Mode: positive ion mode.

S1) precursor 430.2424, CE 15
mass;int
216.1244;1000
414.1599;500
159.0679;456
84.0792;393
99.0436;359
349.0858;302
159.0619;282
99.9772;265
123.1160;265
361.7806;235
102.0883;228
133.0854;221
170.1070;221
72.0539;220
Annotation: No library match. Formula: undetermined. Low-mass fragments fit 84.0792 C5H10N+. Possible markers: 84.0792 (lysine or pipecolate immonium). Retention 11.2 min.

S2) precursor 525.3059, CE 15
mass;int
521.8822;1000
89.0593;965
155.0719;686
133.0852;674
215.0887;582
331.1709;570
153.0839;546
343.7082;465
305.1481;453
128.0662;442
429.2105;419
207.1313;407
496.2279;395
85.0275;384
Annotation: Reads as multiply charged ion. This ion alone may not settle the call. The spectrum may be mixed. Retention 11.6 min.

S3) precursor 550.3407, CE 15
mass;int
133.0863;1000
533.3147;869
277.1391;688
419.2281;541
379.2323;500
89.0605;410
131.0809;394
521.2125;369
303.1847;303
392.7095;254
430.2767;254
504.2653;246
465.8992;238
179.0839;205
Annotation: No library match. Formula: undetermined. Losses from the precursor: NH3 to 533.3147. Low-mass fragments fit 89.0605 C4H9O2+. Possible markers: 89.0605 (polyethylene glycol unit). Retention 10.8 min.

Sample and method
MS platform: Waters SYNAPT G2-S
